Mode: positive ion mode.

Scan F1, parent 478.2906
135.1166 46 [C10H15+]
171.1362 91 [C10H19O2+]
173.1261 102
205.9966 54
280.2252 51 [C17H30NO2+]
292.0072 49
304.2402 46
306.2791 999 [C20H36NO+]
307.2840 131
308.2820 67
371.0898 49
389.1151 51
407.1131 50
412.1269 117
419.1848 51
431.1233 49
475.2937 49
475.3286 52
Which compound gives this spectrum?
C23H45NO7P+; most likely C23H44NO7P as [M+H]+. No structure assigned. (p = 0.74). Retention time: 5.1 min.
Ranked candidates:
GP-NAE 18:2, CCCCCC=CCC=CCCCCCCCC(=O)NCCOP(=O)(O)OCC(O)CO as [M+H]+: 30%
CCCCCC=CCC=CCC=CCCCCC(=O)OCC(O)COP(=O)(O)OCC as [M+NH4]+: 15%
CCCCCC=CCC=CCCCCCCCC(=O)C(CN)OP(=O)(O)OCC(O)CO as [M+H]+: 5%
CCC=CCC=CCC=CCCCCCCCC(=O)OCC(O)COP(=O)(O)OCC as [M+NH4]+: 4%
other: 46%

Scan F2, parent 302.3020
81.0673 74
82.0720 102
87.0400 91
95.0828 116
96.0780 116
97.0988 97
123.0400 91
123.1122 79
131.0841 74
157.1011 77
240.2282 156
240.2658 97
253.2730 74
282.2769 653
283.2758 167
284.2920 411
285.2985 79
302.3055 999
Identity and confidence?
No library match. No confident formula. Losses from the precursor: H2O to 284.2920. Retention time: 5.9 min.

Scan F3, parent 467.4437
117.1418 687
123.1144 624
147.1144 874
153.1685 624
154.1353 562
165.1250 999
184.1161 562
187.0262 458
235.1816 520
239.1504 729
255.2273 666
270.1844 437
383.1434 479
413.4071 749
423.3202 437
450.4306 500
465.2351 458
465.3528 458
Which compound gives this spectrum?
Tentative composition C30H59O3+. A better scan would help confirm this. Retention time: 9.2 min.

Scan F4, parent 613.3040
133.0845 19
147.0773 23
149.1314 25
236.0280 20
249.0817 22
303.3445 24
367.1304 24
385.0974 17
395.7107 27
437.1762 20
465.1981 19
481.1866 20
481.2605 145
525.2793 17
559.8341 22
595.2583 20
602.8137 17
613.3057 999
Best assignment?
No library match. No confident formula. Losses from the precursor: C5H8O4 to 481.2605. Fragments with one fitting formula: 149.1314 C11H17+. Retention time: 2.7 min.

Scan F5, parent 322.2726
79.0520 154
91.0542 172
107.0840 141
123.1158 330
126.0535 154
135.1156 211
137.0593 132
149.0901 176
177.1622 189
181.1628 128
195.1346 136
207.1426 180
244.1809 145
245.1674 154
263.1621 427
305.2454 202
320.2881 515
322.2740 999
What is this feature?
Tentative composition C20H36NO2+. Retention time: 5.2 min.

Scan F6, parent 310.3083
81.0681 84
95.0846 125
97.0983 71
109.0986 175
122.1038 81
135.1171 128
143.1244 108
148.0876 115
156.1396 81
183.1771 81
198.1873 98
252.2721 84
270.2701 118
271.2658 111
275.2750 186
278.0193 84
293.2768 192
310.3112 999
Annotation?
Tentative composition C20H40NO+. A better scan would help confirm this. Retention time: 7.8 min.

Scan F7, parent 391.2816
119.0853 89 [C9H11+]
135.0819 80
145.0998 77 [C11H13+]
147.1143 210
171.1214 97
173.1287 94
199.1460 68 [C15H19+]
200.1524 118
213.1649 184
227.1806 69
337.2506 115 [C24H33O+ loss of 3 H2O]
353.2473 91
355.2626 999 [C24H35O2+ loss of 2 H2O]
356.2674 96
371.2587 136
373.2714 469 [C24H37O3+ loss of H2O]
374.2759 175
389.2660 91
Annotation?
Tentative composition C24H39O4+. Likely class: Steroids and steroid derivatives. (p = 0.80). Retention time: 4.1 min.

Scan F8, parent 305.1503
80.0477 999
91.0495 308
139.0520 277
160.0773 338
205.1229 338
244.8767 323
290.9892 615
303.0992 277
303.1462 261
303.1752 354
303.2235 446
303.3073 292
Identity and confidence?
Tentative composition C16H22ClN4+. A better scan would help confirm this. Retention time: 9.5 min.

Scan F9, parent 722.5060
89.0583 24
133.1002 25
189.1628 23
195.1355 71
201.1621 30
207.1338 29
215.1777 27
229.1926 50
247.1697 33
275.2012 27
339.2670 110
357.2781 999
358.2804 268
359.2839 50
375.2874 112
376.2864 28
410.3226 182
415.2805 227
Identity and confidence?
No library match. Formula candidates: C39H74NNaO7P+ 0.14. Retention time: 5.4 min.

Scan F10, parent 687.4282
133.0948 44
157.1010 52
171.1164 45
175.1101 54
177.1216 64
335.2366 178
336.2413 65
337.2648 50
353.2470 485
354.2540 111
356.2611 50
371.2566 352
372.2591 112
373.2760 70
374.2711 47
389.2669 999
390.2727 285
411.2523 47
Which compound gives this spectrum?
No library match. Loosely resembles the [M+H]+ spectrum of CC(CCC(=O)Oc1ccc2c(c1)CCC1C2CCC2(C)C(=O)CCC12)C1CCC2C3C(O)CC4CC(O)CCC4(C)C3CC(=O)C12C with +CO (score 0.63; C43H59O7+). No confident formula. Fragments with one fitting formula: 157.1010 C12H13+. Retention time: 5.2 min.

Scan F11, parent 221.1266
84.9473 52
107.0718 52
118.0415 108
120.0943 46
122.0233 46
122.0565 999 [C5H9NNaO+ loss of C5H9NO]
126.0863 39
140.0652 31
165.0029 47
176.0408 56
178.0936 54
194.1091 47
198.9590 26
204.0621 28
What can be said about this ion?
Ion formula C10H18N2NaO2+; adduct and structure open. A better scan would help confirm this. (p = 0.91). Retention time: 0.6 min.

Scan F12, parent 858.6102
201.1623 89 [C15H21+]
212.1274 74 [C11H18NO3+]
215.1789 46 [C16H23+]
254.2033 57
257.1871 51 [C18H25O+]
264.1612 46
332.2086 44
339.2646 46 [C24H35O+]
355.2628 50 [C24H35O2+]
373.2706 62 [C24H37O3+]
414.2996 999 [C26H40NO3+]
415.3066 361
432.3128 438
433.3142 158
450.3224 631 [C26H44NO5+]
451.3224 187 [C23H47O8+]
452.3279 45
472.2949 54
Identity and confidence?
Tentative composition C50H84NO10+. Another ion of the same compound would help confirm this. (p = 0.66). Retention time: 4.7 min.

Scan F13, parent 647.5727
89.0573 41
306.2765 33
307.2648 30
324.2896 999 [C20H38NO2+]
325.2913 189
326.2967 40
346.2721 75 [C22H36NO2+]
347.2716 29
644.4188 26
645.4213 22
Best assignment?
Tentative composition C40H75N2O4+. (p = 0.62). Retention time: 6.5 min.

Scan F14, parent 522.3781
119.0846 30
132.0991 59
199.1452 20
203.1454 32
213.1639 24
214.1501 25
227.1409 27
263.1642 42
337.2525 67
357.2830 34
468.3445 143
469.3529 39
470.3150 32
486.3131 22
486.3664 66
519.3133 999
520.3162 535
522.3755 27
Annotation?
Ion formula C30H52NO6+; adduct and structure open. Some main peaks are unassigned, so the spectrum may be mixed. Retention time: 4.9 min.

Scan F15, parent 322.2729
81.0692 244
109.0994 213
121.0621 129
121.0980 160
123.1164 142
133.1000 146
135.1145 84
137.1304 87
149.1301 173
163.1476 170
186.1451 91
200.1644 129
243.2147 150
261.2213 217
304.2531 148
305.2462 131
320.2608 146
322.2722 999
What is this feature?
Tentatively the lipid NAE 18:3 (C20H35NO2, [M+H]+). Retention time: 6.1 min.

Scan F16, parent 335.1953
118.0624 37
119.0334 31
119.0718 117
120.0787 63
131.0845 43 [C10H11+]
142.1207 221 [C8H16NO+]
155.0795 29
172.1119 78 [C12H14N+]
175.0837 34
190.1210 999 [C12H16NO+]
191.1169 102 [C11H15N2O+]
192.1311 33
221.0897 34
249.1202 28
316.1512 28
333.1495 35
333.1874 145
335.1951 689 [C18H27N2O4+ (precursor)]
What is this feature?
C18H27N2O4+; most likely C18H26N2O4 as [M+H]+. No structure assigned. Likely class: Carboxylic acids and derivatives. (p = 0.88). Retention time: 2.7 min.
Ranked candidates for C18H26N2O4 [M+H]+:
CC(=O)C(C)NC(Cc1ccccc1)C(=O)NC(C(=O)O)C(C)C (in silico): 14%
other: 86%

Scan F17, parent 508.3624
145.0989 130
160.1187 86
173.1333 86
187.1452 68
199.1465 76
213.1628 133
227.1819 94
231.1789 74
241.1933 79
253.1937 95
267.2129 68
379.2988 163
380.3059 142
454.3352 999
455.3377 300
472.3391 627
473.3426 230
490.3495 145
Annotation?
Tentative composition C29H50NO6+. A better scan would help confirm this. Retention time: 5.0 min.

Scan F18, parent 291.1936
85.0648 50 [C5H9O+]
141.0714 37
147.1177 33
162.0499 51
162.0976 39
180.9037 36
203.1023 36
205.0158 37
217.1225 69 [C14H17O2+ loss of C4H10O]
219.1351 37
233.1528 168 [C15H21O2+ loss of C3H6O]
234.1544 52
241.1936 48
249.1832 999 [C16H25O2+ loss of C2H2O]
250.1858 114
257.1801 33
273.1930 50
291.1958 604 [C18H27O3+ (precursor)]
Annotation?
C18H27O3+; most likely C18H26O3 as [M+H]+. No structure assigned. A better scan would help confirm this. (p = 0.74). Retention time: 5.6 min.
Ranked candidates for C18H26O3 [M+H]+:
Octinoxate, CCCCC(CC)COC(=O)C=Cc1ccc(OC)cc1: 28%
COc1cc(C)c(OC(C)=O)c2c1C(C)CCC2C(C)C: 4%
other: 68%

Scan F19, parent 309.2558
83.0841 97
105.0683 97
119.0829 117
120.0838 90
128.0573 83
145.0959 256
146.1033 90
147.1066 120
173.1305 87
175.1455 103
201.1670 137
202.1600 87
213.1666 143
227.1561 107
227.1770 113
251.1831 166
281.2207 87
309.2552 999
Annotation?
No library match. No confident formula. Fragments with one fitting formula: 83.0841 C6H11+. Retention time: 5.1 min.

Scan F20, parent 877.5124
181.1223 38
227.1455 48
237.1609 37
248.1434 33
263.2015 32
269.1998 32
311.2001 37
333.2164 53 [C22H30NaO+]
351.2302 51
365.2031 34
369.2398 180
370.2428 98
403.2346 33
405.2621 999
406.2661 256
443.2044 78
469.0919 43
795.5355 36
Identity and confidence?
Tentative composition C49H74NaO12+. Another ion of the same compound would help confirm this. (p = 0.79). Retention time: 4.2 min.

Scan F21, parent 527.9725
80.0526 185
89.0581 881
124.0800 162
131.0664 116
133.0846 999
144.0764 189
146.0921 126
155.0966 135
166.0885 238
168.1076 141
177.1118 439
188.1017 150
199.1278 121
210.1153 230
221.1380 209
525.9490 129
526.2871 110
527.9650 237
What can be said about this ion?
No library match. No confident formula. Fragments with one fitting formula: 89.0581 C4H9O2+. Commonly read as 89.0581 (polyethylene glycol unit), though other structures fit. Retention time: 3.8 min.

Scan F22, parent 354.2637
131.0854 74 [C10H11+]
133.0992 58
146.1054 69
173.1350 102
199.1454 75
213.1632 105
227.1787 58 [C17H23+]
238.1903 61
255.2150 85
261.1883 73
275.1995 104 [C18H27O2+ loss of C2H9NO2]
300.2348 59
318.2372 320
319.2476 80
336.1869 78
336.2533 999 [C20H34NO3+ loss of H2O]
337.2555 221
354.2636 189 [C20H36NO4+ (precursor)]
Annotation?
C20H36NO4+; most likely C20H35NO4 as [M+H]+. No structure assigned. (p = 0.79). Retention time: 4.9 min.

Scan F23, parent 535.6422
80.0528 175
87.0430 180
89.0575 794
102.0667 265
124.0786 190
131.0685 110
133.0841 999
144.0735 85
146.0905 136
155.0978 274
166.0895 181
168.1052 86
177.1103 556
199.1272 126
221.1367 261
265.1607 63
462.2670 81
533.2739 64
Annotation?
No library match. No confident formula. Fragments with one fitting formula: 146.0905 C5H12N3O2+, 87.0430 C4H7O2+. Retention time: 3.8 min.

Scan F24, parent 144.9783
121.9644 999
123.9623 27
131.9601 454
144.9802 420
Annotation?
Likely inorganic or metal-containing ion. (p = 0.80). Retention time: 9.0 min.

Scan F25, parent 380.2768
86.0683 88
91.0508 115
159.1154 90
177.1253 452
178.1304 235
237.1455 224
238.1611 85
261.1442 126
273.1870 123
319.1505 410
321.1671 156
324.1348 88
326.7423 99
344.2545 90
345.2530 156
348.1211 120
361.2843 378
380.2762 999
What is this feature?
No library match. No confident formula. Losses from the precursor: 2 H2O to 344.2545. Retention time: 4.6 min.

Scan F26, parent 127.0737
75.0916 24
79.0137 35
81.0678 302
82.0053 45
82.0700 25
84.9587 58
99.0758 33
100.0281 70
100.0782 35
109.0629 224 [C5H10NaO+ loss of H2O]
110.0065 29
110.0643 21
113.0180 40
116.9669 25
122.0211 66
125.0140 33
127.0733 999 [C5H12NaO2+ (precursor)]
What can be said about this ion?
Tentative composition C5H12NaO2+. A better scan would help confirm this. (p = 0.58). Retention time: 0.6 min.

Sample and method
Source: Homo sapiens
MS platform: maXis impact HD
Method: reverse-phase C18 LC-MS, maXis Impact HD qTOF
Extract: 90% ethanol-water
Material: stool (fecal swab)
Dataset: American Gut Phase 1 - Metabolomics
Tags: human, stool, fecal, metabolome
Repository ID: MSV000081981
